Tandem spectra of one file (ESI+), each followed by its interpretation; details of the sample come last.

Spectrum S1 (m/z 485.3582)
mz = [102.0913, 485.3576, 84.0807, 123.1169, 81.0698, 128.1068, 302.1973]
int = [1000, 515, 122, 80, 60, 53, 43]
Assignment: [M+H]+ of C26H48N2O6, probably CC1(C)CC(OC(=O)CCC(=O)OC2CC(C)(C)N(CCO)C(C)(C)C2)CC(C)(C)N1CCO. Likely class: Piperidines. (p = 0.71). Retention 3.3 min.
Candidates for C26H48N2O6 [M+H]+, with the chance of each: CC1(C)CC(OC(=O)CCC(=O)OC2CC(C)(C)N(CCO)C(C)(C)C2)CC(C)(C)N1CCO, p=71%; CCON1C(C)(C)CC(OC(=O)CCC(=O)OC2CC(C)(C)N(OCC)C(C)(C)C2)CC1(C)C, p=4%; other, p=25%

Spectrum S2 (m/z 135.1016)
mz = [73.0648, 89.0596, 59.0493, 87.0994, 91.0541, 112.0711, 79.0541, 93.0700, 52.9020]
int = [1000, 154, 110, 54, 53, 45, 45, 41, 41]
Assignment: Precursor loses C2H6O to 89.0596. Assigned ions: 89.0596 C4H9O2+, 73.0648 C4H9O+, 59.0493 C3H7O+. [M+H]+ of C6H14O3, probably 2-(2-Ethoxyethoxy)ethanol, CCOCCOCCO. Likely class: Organooxygen compounds. (p = 0.79). Retention 3.4 min.
Candidates for C6H14O3 [M+H]+, with the chance of each: 2-(2-Ethoxyethoxy)ethanol, CCOCCOCCO, p=79%; other, p=21%

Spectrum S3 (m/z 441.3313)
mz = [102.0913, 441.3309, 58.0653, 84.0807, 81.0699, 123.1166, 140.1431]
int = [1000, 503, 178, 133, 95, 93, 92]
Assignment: Assigned ions: 102.0913 C5H12NO+, 58.0653 C3H8N+. Likely formula C24H44N2O5 ([M+H]+, ion C24H45N2O5+). Likely class: Piperidines. (p = 0.88). Retention 3.4 min.
Candidates for C24H44N2O5 [M+H]+, with the chance of each: CC1(C)CC(OC(=O)CCC(=O)OC2CC(C)(C)N(CCO)C(C)(C)C2)CC(C)(C)N1 (in silico), p=16%; other, p=84%

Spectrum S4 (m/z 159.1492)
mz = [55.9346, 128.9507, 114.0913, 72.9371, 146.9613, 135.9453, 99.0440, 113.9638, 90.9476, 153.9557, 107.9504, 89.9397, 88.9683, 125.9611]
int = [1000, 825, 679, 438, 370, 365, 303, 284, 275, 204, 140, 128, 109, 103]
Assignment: Likely inorganic or metal-containing ion. (p = 0.80). Retention 3.4 min.

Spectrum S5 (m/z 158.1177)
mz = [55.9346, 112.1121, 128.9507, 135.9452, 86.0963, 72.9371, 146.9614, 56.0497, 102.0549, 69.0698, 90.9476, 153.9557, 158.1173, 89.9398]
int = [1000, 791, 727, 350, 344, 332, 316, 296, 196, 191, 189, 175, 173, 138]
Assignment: Precursor loses CH2O2 to 112.1121, C4H8 to 102.0549. The ion is C8H16NO2+. A better scan would help confirm this. Much of the strong signal is not assigned to this ion. Retention 3.4 min.

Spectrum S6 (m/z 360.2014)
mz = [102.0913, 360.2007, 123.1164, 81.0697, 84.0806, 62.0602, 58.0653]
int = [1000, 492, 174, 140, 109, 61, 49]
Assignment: Fragment formulas: 123.1164 C9H15+, 102.0913 C5H12NO+, 84.0806 C5H10N+, 81.0697 C6H9+. Likely formula C17H29NO7 ([M+H]+, ion C17H30NO7+). (p = 0.89). Retention 3.4 min.
Candidates for C17H29NO7 [M+H]+, with the chance of each: CC1(C)CC(OC(=O)CC(CC(=O)O)C(=O)O)CC(C)(C)N1CCO (in silico), p=13%; other, p=87%

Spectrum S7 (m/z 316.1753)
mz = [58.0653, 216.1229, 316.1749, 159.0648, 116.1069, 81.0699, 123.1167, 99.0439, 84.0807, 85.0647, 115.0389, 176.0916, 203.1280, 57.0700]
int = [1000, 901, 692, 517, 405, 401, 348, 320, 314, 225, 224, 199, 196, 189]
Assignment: Fragment formulas: 216.1229 C10H18NO4+, 159.0648 C7H11O4+, 116.1069 C6H14NO+, 58.0653 C3H8N+. Tentative composition C15H26NO6+. (p = 0.68). Retention 3.4 min.

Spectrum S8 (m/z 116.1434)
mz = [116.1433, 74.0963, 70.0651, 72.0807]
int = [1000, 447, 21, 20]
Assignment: Precursor loses C3H6 to 74.0963. Likely formula C7H17N ([M+H]+, ion C7H18N+). Likely class: Organonitrogen compounds. (p = 0.89). Retention 3.5 min.
Candidates for C7H17N [M+H]+, with the chance of each: Butylisopropylamine, CCCCNC(C)C, p=17%; methanidyl(dipropyl)azanium, [CH2-][NH+](CCC)CCC, p=3%; other, p=80%

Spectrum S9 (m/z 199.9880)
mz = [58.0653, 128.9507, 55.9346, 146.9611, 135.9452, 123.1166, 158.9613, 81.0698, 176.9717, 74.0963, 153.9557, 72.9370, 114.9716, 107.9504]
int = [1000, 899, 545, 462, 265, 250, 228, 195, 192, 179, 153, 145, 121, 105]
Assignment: Likely inorganic or metal-containing ion. (p = 0.80). Retention 3.5 min.

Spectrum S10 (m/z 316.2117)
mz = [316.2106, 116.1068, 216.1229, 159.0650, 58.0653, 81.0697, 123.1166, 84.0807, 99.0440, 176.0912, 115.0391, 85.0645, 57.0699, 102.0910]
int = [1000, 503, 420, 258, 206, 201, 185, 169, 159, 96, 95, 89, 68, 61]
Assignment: Fragments: 216.1229 C10H18NO4+, 159.0650 C7H11O4+, 116.1068 C6H14NO+. [M+H]+ of C16H29NO5; best candidate, uncertain: COC(=O)CCC(=O)OCCN1C(C)(C)CC(O)CC1(C)C. (p = 0.63). Retention 3.5 min.
Candidates for C16H29NO5 [M+H]+, with the chance of each: COC(=O)CCC(=O)OCCN1C(C)(C)CC(O)CC1(C)C, p=63%; C=C(CC(=O)OC)OOCCN1C(C)(C)CC(O)CC1(C)C, p=7%; COC(=O)CCC(=O)OCCN1C(C)(C)CCC(O)C1(C)C, p=3%; other, p=27%

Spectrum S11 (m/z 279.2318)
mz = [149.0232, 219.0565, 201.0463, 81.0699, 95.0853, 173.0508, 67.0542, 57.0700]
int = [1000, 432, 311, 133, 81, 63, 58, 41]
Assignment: The ion is C18H31O2+. A better scan would help confirm this. Much of the strong signal is not assigned to this ion. Retention 3.5 min.

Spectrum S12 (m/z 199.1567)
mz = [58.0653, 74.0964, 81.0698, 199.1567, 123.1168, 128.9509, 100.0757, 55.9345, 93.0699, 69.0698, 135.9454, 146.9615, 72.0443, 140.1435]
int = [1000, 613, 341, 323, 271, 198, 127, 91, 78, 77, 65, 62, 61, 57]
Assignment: By mass alone: 123.1168 C9H15+, 100.0757 C5H10NO+, 74.0964 C4H12N+, 72.0443 C3H6NO+, 58.0653 C3H8N+. Formula: undetermined. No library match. Retention 3.5 min.

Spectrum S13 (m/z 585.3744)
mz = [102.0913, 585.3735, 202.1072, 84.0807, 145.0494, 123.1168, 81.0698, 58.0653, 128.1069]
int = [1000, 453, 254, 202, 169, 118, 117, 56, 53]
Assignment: Tentative composition C30H53N2O9+. (p = 0.69). Retention 3.6 min.
Candidates for C30H52N2O9 [M+H]+, with the chance of each: CC1(C)CC(OC(=O)CCC(=O)OC2CC(C)(C)N(CCOC(=O)CCC(=O)O)C(C)(C)C2)CC(C)(C)N1CCO (in silico), p=10%; other, p=90%

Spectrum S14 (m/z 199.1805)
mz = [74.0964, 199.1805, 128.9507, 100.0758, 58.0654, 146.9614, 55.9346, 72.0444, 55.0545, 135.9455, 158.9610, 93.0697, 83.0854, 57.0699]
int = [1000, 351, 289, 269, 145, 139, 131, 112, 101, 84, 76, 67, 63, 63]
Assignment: Likely formula C11H22N2O ([M+H]+, ion C11H23N2O+). Likely class: Organic carbonic acids and derivatives. (p = 0.88). Retention 3.6 min.
Candidates for C11H22N2O [M+H]+, with the chance of each: 3-cyclohexyl-1,1-diethylurea, CCN(CC)C(=O)NC1CCCCC1, p=20%; other, p=80%

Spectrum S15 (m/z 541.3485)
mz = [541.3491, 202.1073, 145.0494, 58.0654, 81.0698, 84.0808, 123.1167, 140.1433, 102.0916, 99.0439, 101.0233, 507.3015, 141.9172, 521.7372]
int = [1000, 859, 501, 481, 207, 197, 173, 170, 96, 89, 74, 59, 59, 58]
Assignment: Likely formula C28H48N2O8 ([M+H]+, ion C28H49N2O8+). (p = 0.86). Retention 3.7 min.
Candidates for C28H48N2O8 [M+H]+, with the chance of each: CC1(C)CC(OC(=O)CCC(=O)OCCOC(=O)CCC(=O)OC2CC(C)(C)NC(C)(C)C2)CC(C)(C)N1 (in silico), p=16%; other, p=84%

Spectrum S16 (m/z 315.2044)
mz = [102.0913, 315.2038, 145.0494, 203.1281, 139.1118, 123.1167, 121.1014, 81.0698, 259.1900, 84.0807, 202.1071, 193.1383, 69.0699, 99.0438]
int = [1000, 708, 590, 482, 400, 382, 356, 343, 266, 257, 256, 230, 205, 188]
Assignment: By mass alone: 139.1118 C9H15O+, 123.1167 C9H15+, 121.1014 C9H13+, 102.0913 C5H12NO+, 81.0698 C6H9+. Formula: undetermined. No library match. Retention 3.7 min.

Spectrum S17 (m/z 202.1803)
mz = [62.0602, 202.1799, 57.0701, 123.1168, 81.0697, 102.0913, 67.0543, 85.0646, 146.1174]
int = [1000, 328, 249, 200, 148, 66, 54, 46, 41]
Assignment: Fragment formulas: 123.1168 C9H15+, 81.0697 C6H9+, 62.0602 C2H8NO+, 57.0701 C4H9+. [M+H]+ of C11H23NO2, probably 4-Hydroxy-1-(2-hydroxyethyl)-2,2,6,6-tetramethylpiperidine, CC1(C)CC(O)CC(C)(C)N1CCO. (p = 0.85). Retention 3.7 min.
Candidates for C11H23NO2 [M+H]+, with the chance of each: 4-Hydroxy-1-(2-hydroxyethyl)-2,2,6,6-tetramethylpiperidine, CC1(C)CC(O)CC(C)(C)N1CCO, p=85%; other, p=15%

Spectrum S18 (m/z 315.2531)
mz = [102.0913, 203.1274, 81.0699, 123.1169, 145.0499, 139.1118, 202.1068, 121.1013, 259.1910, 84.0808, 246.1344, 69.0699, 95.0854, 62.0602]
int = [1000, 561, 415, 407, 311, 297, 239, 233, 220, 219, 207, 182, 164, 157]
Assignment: Precursor loses C4H8 to 259.1910. By mass alone: 145.0499 C6H9O4+, 139.1118 C9H15O+, 123.1169 C9H15+, 102.0913 C5H12NO+, 81.0699 C6H9+. Formula: undetermined. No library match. Retention 3.7 min.

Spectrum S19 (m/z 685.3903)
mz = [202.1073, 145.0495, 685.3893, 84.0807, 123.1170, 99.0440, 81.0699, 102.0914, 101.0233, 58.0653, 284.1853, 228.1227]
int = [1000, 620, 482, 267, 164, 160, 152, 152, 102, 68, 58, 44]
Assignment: Tentative composition C34H57N2O12+. (p = 0.67). Retention 3.7 min.
Candidates for C34H56N2O12 [M+H]+, with the chance of each: CC1(C)CC(OC(=O)CCC(=O)OC2CC(C)(C)N(CCOC(=O)CCC(=O)O)C(C)(C)C2)CC(C)(C)N1CCOC(=O)CCC(=O)O (in silico), p=19%; other, p=81%

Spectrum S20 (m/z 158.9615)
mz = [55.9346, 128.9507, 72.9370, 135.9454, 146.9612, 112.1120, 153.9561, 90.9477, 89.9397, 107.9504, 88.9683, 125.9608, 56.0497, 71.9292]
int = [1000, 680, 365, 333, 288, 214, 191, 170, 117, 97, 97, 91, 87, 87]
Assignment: Likely inorganic or metal-containing ion. (p = 0.80). Retention 3.8 min.

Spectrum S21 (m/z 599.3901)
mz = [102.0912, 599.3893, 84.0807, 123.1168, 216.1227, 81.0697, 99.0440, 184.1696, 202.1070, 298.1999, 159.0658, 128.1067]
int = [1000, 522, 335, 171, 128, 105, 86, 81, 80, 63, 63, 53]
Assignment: By mass alone: 123.1168 C9H15+, 102.0912 C5H12NO+, 99.0440 C5H7O2+, 84.0807 C5H10N+, 81.0697 C6H9+. Formula: undetermined. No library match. Retention 3.8 min.

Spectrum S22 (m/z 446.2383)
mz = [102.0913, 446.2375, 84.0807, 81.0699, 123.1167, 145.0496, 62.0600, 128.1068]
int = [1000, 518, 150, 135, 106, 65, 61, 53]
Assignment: Fragment formulas: 123.1167 C9H15+, 102.0913 C5H12NO+, 84.0807 C5H10N+, 81.0699 C6H9+. Tentative composition C21H36NO9+. (p = 0.52). Retention 3.9 min.
Candidates for C21H35NO9 [M+H]+, with the chance of each: CC1(C)CC(OC(=O)CCC(=O)OCCOC(=O)CCC(=O)O)CC(C)(C)N1CCO (in silico), p=21%; other, p=79%

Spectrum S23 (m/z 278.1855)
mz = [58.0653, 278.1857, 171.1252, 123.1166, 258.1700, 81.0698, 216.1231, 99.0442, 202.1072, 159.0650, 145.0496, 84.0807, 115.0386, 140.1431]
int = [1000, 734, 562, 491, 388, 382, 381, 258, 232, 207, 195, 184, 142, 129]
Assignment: By mass alone: 123.1166 C9H15+, 99.0442 C5H7O2+, 84.0807 C5H10N+, 81.0698 C6H9+, 58.0653 C3H8N+. Formula: undetermined. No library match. Retention 3.9 min.

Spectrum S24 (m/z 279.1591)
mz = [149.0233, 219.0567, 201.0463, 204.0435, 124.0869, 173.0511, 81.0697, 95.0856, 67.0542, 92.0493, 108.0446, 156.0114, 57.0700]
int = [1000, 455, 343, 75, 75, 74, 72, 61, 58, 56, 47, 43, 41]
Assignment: Likely Dibutyl phthalate, CCCCOC(=O)c1ccccc1C(=O)OCCCC or a close isomer (C16H22O4, [M+H]+). (p = 0.75). Retention 4.0 min.
Candidates for C16H22O4 [M+H]+, with the chance of each: Dibutyl phthalate, CCCCOC(=O)c1ccccc1C(=O)OCCCC, p=75%; Diisobutyl phthalate, CC(C)COC(=O)c1ccccc1C(=O)OCC(C)C, p=6%; other, p=19%

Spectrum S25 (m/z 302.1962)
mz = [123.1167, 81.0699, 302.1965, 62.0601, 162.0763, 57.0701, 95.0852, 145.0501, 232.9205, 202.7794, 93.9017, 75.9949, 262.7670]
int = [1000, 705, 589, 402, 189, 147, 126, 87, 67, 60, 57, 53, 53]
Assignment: Tentative composition C15H28NO5+. (p = 0.84). Retention 4.1 min.

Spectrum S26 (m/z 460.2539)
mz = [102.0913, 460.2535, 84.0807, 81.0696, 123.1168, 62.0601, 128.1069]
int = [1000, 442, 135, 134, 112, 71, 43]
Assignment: Candidate ion formulas, none certain: C22H38NO9+ (score 0.84, explains 83%). Assuming C22H38NO9+: main product ions: 123.1168 C9H15+, 81.0696 C6H9+. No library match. Retention 4.3 min.

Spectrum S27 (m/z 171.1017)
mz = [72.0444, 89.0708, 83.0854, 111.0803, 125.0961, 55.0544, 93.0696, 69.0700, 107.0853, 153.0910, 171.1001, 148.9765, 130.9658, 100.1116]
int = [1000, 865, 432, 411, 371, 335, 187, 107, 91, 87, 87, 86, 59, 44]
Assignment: Precursor loses CH2O2 to 125.0961, C2H4O2 to 111.0803. Peaks explained: 125.0961 C8H13O+, 111.0803 C7H11O+, 83.0854 C6H11+, 55.0544 C4H7+. Likely formula C9H14O3 ([M+H]+, ion C9H15O3+). Retention 4.3 min.

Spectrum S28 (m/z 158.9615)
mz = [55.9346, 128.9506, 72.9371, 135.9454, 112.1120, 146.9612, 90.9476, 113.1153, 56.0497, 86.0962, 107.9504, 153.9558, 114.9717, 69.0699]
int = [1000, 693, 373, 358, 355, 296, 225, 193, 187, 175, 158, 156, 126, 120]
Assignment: Likely inorganic or metal-containing ion. (p = 0.80). Retention 4.4 min.

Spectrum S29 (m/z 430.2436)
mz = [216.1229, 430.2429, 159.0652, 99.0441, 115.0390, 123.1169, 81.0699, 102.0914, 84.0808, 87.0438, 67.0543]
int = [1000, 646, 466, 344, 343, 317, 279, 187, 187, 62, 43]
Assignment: Main product ions: 216.1229 C10H18NO4+, 159.0652 C7H11O4+, 123.1169 C9H15+, 115.0390 C5H7O3+, 99.0441 C5H7O2+, 81.0699 C6H9+. [M+H]+ of C21H35NO8, probably COC(=O)CCC(=O)OCCN1C(C)(C)CC(OC(=O)CCC(=O)OC)CC1(C)C. Likely class: Carboxylic acids and derivatives. (p = 0.76). Retention 4.4 min.
Candidates for C21H35NO8 [M+H]+, with the chance of each: COC(=O)CCC(=O)OCCN1C(C)(C)CC(OC(=O)CCC(=O)OC)CC1(C)C, p=76%; other, p=24%

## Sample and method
Mass spectrometer: Q Exactive
Sample: run type: blank
Study: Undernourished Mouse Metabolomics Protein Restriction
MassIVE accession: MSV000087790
